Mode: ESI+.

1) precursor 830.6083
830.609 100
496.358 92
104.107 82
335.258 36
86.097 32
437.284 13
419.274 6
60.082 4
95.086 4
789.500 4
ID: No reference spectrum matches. Formula: undetermined. Fragments with one fitting formula: 104.107 C5H14NO+, 86.097 C5H12N+. Often a marker: 104.107 (choline); isomers are possible. tR 455 s.

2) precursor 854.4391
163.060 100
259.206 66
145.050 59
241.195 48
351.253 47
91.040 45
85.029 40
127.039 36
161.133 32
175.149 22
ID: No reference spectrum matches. Formula: undetermined. Fragments with one fitting formula: 161.133 C12H17+, 91.040 C3H7O3+, 85.029 C4H5O2+. tR 416 s.

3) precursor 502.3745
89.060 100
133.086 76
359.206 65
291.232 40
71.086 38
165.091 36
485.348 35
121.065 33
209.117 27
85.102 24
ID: [M+NH4]+ of C27H48O7; a weak lead is CCCCCCCCCc1ccc(OCCOCCOCCOCCOCCOCCO)cc1 or something close to it. tR 437 s.
Candidates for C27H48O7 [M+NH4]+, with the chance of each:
- 0.21 CCCCCCC(C)(C)c1ccc(OCCOCCOCCOCCOCCOCCO)cc1
- 0.14 CCCCCCCCCc1ccc(OCCOCCOCCOCCOCCOCCO)cc1
- 0.65 something else
Annotated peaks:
- 71.086 C5H11+
- 85.102 C6H13+
- 121.065 C8H9O+
- 165.091 C10H13O2+
- 359.206 C18H31O7+
- 485.348 C27H49O7+ loss of NH3

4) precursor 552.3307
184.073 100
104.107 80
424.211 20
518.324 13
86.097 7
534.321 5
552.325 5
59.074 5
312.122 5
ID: Tentatively the lipid LPC 18:2;O2 (C26H50NO9P, [M+H]+). tR 425 s.
Annotated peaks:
- 86.097 C5H12N+
- 104.107 C5H14NO+
- 184.073 C5H15NO4P+
- 312.122 C11H23NO7P+
- 424.211 C18H35NO8P+
- 534.321 C26H49NO8P+ loss of H2O

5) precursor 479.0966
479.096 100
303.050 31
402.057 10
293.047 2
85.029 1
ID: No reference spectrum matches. Ranked ion formulas (unconfirmed): C20H24KO11+ (95% of fragment height). tR 442 s.

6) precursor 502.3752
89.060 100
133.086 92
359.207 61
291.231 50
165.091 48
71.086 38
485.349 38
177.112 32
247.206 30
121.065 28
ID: [M+NH4]+ of C27H48O7; a weak lead is CCCCCCCCCc1ccc(OCCOCCOCCOCCOCCOCCO)cc1 or something close to it. tR 439 s.
Candidates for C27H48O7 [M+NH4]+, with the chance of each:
- 0.21 CCCCCCC(C)(C)c1ccc(OCCOCCOCCOCCOCCOCCO)cc1
- 0.14 CCCCCCCCCc1ccc(OCCOCCOCCOCCOCCOCCO)cc1
- 0.65 something else
Annotated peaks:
- 71.086 C5H11+
- 121.065 C8H9O+
- 165.091 C10H13O2+
- 247.206 C17H27O+
- 359.207 C18H31O7+
- 485.349 C27H49O7+ loss of NH3

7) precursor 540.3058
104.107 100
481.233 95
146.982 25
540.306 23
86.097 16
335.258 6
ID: C26H48NNaO7P+; most likely C26H48NO7P as [M+Na]+. No structure assigned. tR 455 s.
Annotated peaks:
- 86.097 C5H12N+
- 104.107 C5H14NO+
- 146.982 C2H5NaO4P+
- 335.258 C19H36NaO3+
- 481.233 C23H39NaO7P+ loss of C3H9N
- 540.306 C26H48NNaO7P+ (precursor)

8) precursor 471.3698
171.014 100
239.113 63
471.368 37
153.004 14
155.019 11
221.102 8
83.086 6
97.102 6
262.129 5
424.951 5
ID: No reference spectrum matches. Formula: undetermined. Fragments with one fitting formula: 97.102 C7H13+, 83.086 C6H11+. tR 445 s.

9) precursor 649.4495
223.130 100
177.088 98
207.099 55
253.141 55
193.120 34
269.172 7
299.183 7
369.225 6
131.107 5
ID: Ion formula probably C32H66NaO11+. Another ion of the same compound would help confirm this. tR 454 s.

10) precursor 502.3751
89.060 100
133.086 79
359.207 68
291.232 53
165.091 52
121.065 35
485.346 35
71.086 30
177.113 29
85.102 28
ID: [M+NH4]+ of C27H48O7; a weak lead is CCCCCCCCCc1ccc(OCCOCCOCCOCCOCCOCCO)cc1 or something close to it. Class: Benzene and substituted derivatives. tR 438 s.
Candidates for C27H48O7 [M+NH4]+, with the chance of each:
- 0.21 CCCCCCC(C)(C)c1ccc(OCCOCCOCCOCCOCCOCCO)cc1
- 0.14 CCCCCCCCCc1ccc(OCCOCCOCCOCCOCCOCCO)cc1
- 0.65 something else
Annotated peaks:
- 71.086 C5H11+
- 85.102 C6H13+
- 121.065 C8H9O+
- 165.091 C10H13O2+
- 359.207 C18H31O7+

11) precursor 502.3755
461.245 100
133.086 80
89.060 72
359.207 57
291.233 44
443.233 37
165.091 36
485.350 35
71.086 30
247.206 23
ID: Composition C27H52NO7+; not identified further. tR 443 s.
Annotated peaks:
- 71.086 C5H11+
- 165.091 C10H13O2+
- 247.206 C17H27O+
- 359.207 C18H31O7+
- 485.350 C27H49O7+ loss of NH3

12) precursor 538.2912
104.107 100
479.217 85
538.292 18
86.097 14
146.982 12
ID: Tentatively the lipid LPC 18:4 (C26H46NO7P, [M+Na]+). tR 445 s.
Annotated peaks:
- 86.097 C5H12N+
- 104.107 C5H14NO+
- 146.982 C2H5NaO4P+
- 479.217 C23H37NaO7P+ loss of C3H9N
- 538.292 C26H46NNaO7P+ (precursor)

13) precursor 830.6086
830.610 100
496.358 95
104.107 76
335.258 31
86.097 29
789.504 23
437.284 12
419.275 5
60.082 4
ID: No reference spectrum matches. Formula: undetermined. Fragments with one fitting formula: 104.107 C5H14NO+, 86.097 C5H12N+. Often a marker: 104.107 (choline); isomers are possible. tR 456 s.

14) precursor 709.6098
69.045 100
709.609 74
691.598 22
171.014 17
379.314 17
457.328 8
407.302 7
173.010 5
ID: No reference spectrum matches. Formula: undetermined. Fragments with one fitting formula: 173.010 C6H5O6+, 69.045 C3H5N2+. tR 454 s.

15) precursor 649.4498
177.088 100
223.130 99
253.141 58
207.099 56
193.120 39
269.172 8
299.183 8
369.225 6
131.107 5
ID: Ion formula probably C32H66NaO11+. Another ion of the same compound would help confirm this. tR 453 s.

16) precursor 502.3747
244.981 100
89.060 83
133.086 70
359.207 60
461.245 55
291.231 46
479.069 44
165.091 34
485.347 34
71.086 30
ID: Composition C27H52NO7+; not identified further. tR 441 s.
Annotated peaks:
- 71.086 C5H11+
- 165.091 C10H13O2+
- 359.207 C18H31O7+
- 485.347 C27H49O7+ loss of NH3

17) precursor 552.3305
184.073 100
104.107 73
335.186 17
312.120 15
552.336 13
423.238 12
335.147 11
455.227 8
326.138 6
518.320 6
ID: Tentatively the lipid LPC 18:2;O2 (C26H50NO9P, [M+H]+). tR 417 s.
Annotated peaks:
- 104.107 C5H14NO+
- 184.073 C5H15NO4P+
- 326.138 C12H25NO7P+
- 335.147 C11H28O9P+
- 552.336 C26H51NO9P+ (precursor)

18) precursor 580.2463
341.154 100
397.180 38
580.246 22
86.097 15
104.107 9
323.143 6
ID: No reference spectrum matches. Formula: undetermined. Fragments with one fitting formula: 104.107 C5H14NO+, 86.097 C5H12N+. Often a marker: 86.097 (leucine or isoleucine immonium); isomers are possible. tR 452 s.

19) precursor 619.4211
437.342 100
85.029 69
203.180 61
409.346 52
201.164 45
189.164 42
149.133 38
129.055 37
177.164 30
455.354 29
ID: [M+H]+ of C36H58O8; a weak lead is CC1OC(OC2CCC3(C)C(CCC4(C)C3CC=C3C5CC(C)(C)CCC5(C(=O)O)CCC34C)C2(C)CO)C(O)C(O)C1O or something close to it. tR 426 s.
Candidates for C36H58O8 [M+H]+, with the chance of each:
- 0.08 CC1OC(OC2CCC3(C)C(CCC4(C)C3CC=C3C5CC(C)(C)CCC5(C(=O)O)CCC34C)C2(C)CO)C(O)C(O)C1O
- 0.06 CC1OC(OC(=O)C23CCC(C)(C)CC2C2=CCC4C5(C)CCC(O)C(C)(CO)C5CCC4(C)C2(C)CC3)C(O)C(O)C1O (in silico)
- 0.05 CC(O)C(O)C(O)C(O)C1OCC2(C)C(CCC3(C)C2CCC2(C)C3CC=C3C4CC(C)(C)CCC4(C(=O)O)CCC32C)O1
- 0.81 something else
Annotated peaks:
- 85.029 C4H5O2+
- 129.055 C6H9O3+
- 149.133 C11H17+
- 189.164 C14H21+
- 201.164 C15H21+
- 203.180 C15H23+
- 437.342 C30H45O2+
- 455.354 C30H47O3+

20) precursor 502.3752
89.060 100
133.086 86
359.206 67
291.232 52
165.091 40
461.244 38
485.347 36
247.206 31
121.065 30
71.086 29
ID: [M+NH4]+ of C27H48O7; a weak lead is CCCCCCCCCc1ccc(OCCOCCOCCOCCOCCOCCO)cc1 or something close to it. Class: Benzene and substituted derivatives. tR 440 s.
Candidates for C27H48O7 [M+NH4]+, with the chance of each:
- 0.21 CCCCCCC(C)(C)c1ccc(OCCOCCOCCOCCOCCOCCO)cc1
- 0.14 CCCCCCCCCc1ccc(OCCOCCOCCOCCOCCOCCO)cc1
- 0.65 something else
Annotated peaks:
- 71.086 C5H11+
- 121.065 C8H9O+
- 165.091 C10H13O2+
- 247.206 C17H27O+
- 485.347 C27H49O7+ loss of NH3

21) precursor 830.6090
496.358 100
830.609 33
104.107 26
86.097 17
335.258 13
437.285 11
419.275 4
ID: Ion formula probably C42H86NO14+. The selected precursor is its M+2 isotope peak. tR 454 s.

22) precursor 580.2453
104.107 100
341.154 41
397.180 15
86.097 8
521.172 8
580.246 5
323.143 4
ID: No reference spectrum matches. Ranked ion formulas (unconfirmed): C32H39NO7P+ (100% of fragment height). Fragments with one fitting formula: 104.107 C5H14NO+, 86.097 C5H12N+. Often a marker: 104.107 (choline); isomers are possible. tR 456 s.

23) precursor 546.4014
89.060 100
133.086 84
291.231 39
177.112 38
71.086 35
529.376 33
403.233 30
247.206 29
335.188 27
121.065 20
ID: [M+NH4]+ of C29H52O8; a weak lead is CCCCCCCCCc1ccc(OCCOCCOCCOCCOCCOCCOCCO)cc1 or something close to it. tR 433 s.
Candidates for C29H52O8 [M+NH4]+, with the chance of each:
- 0.21 CCCCCCCCCc1ccc(OCCOCCOCCOCCOCCOCCOCCO)cc1
- 0.18 CCCCCCC(C)(C)c1ccc(OCCOCCOCCOCCOCCOCCOCCO)cc1
- 0.61 something else
Annotated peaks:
- 71.086 C5H11+
- 121.065 C8H9O+
- 247.206 C17H27O+
- 403.233 C20H35O8+
- 529.376 C29H53O8+ loss of NH3

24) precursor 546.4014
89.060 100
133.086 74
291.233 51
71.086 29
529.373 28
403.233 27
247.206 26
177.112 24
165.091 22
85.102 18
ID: [M+NH4]+ of C29H52O8; a weak lead is CCCCCCCCCc1ccc(OCCOCCOCCOCCOCCOCCOCCO)cc1 or something close to it. Class: Benzene and substituted derivatives. tR 436 s.
Candidates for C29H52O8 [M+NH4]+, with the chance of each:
- 0.22 CCCCCCCCCc1ccc(OCCOCCOCCOCCOCCOCCOCCO)cc1
- 0.18 CCCCCCC(C)(C)c1ccc(OCCOCCOCCOCCOCCOCCOCCO)cc1
- 0.60 something else
Annotated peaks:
- 71.086 C5H11+
- 85.102 C6H13+
- 165.091 C10H13O2+
- 247.206 C17H27O+
- 291.233 C19H31O2+
- 403.233 C20H35O8+

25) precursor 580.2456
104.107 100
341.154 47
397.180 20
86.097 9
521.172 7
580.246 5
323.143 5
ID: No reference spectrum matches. Formula: undetermined. Fragments with one fitting formula: 104.107 C5H14NO+, 86.097 C5H12N+. Often a marker: 104.107 (choline); isomers are possible. tR 455 s.

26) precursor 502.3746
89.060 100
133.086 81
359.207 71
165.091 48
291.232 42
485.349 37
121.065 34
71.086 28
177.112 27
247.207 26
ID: [M+NH4]+ of C27H48O7; a weak lead is CCCCCCCCCc1ccc(OCCOCCOCCOCCOCCOCCO)cc1 or something close to it. tR 436 s.
Candidates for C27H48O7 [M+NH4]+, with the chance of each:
- 0.21 CCCCCCC(C)(C)c1ccc(OCCOCCOCCOCCOCCOCCO)cc1
- 0.14 CCCCCCCCCc1ccc(OCCOCCOCCOCCOCCOCCO)cc1
- 0.65 something else
Annotated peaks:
- 71.086 C5H11+
- 121.065 C8H9O+
- 165.091 C10H13O2+
- 247.207 C17H27O+
- 359.207 C18H31O7+
- 485.349 C27H49O7+ loss of NH3

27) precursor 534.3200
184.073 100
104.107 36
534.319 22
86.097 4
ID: Likely the lipid PC 18:2 (C26H48NO8P, [M+H]+). tR 416 s.
Annotated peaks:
- 86.097 C5H12N+
- 104.107 C5H14NO+
- 184.073 C5H15NO4P+
- 534.319 C26H49NO8P+ (precursor)

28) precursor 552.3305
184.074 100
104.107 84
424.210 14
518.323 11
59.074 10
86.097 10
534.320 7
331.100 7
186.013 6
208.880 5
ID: Tentatively the lipid LPC 18:2;O2 (C26H50NO9P, [M+H]+). tR 425 s.
Annotated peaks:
- 86.097 C5H12N+
- 104.107 C5H14NO+
- 184.074 C5H15NO4P+
- 424.210 C18H35NO8P+
- 534.320 C26H49NO8P+ loss of H2O

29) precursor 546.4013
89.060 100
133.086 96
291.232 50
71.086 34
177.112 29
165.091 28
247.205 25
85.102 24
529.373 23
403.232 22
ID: [M+NH4]+ of C29H52O8; a weak lead is CCCCCCCCCc1ccc(OCCOCCOCCOCCOCCOCCOCCO)cc1 or something close to it. tR 435 s.
Candidates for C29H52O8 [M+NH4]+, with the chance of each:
- 0.21 CCCCCCCCCc1ccc(OCCOCCOCCOCCOCCOCCOCCO)cc1
- 0.18 CCCCCCC(C)(C)c1ccc(OCCOCCOCCOCCOCCOCCOCCO)cc1
- 0.61 something else
Annotated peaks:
- 71.086 C5H11+
- 85.102 C6H13+
- 165.091 C10H13O2+
- 291.232 C19H31O2+

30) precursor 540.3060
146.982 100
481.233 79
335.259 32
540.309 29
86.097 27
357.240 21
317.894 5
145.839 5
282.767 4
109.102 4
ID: Tentatively the lipid LPC 18:3 (C26H48NO7P, [M+Na]+). tR 452 s.
Annotated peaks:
- 86.097 C5H12N+
- 109.102 C8H13+
- 146.982 C2H5NaO4P+
- 481.233 C23H39NaO7P+ loss of C3H9N
- 540.309 C26H48NNaO7P+ (precursor)

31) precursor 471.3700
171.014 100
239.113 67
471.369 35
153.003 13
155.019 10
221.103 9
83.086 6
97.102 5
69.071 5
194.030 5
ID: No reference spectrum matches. Formula: undetermined. Fragments with one fitting formula: 97.102 C7H13+, 83.086 C6H11+, 69.071 C5H9+. tR 444 s.

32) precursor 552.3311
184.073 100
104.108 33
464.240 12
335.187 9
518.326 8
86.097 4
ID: Tentatively the lipid LPC 18:2;O2 (C26H50NO9P, [M+H]+). tR 421 s.
Annotated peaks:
- 86.097 C5H12N+
- 104.108 C5H14NO+
- 184.073 C5H15NO4P+

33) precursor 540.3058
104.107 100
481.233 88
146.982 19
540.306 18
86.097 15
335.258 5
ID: C26H48NNaO7P+; most likely C26H48NO7P as [M+Na]+. No structure assigned. tR 456 s.
Annotated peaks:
- 86.097 C5H12N+
- 104.107 C5H14NO+
- 146.982 C2H5NaO4P+
- 335.258 C19H36NaO3+
- 481.233 C23H39NaO7P+ loss of C3H9N
- 540.306 C26H48NNaO7P+ (precursor)

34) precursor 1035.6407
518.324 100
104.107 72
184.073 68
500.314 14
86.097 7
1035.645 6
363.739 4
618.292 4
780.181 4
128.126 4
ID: Likely the lipid LPC 18:3 (C26H48NO7P, [2M+H]+). Another ion of the same compound would help confirm this. tR 456 s.
Annotated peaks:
- 86.097 C5H12N+
- 104.107 C5H14NO+
- 184.073 C9H12O4+•
- 1035.645 C52H97N2O14P2+ (precursor)

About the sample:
Species: Anemone tomentosa
Mass spectrometer: Orbitrap Fusion
Study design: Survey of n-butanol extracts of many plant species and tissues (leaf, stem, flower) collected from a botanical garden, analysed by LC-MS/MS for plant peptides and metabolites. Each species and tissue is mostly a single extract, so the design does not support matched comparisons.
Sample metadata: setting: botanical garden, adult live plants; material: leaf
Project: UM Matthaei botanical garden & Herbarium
Tags: Plant peptides
Accession: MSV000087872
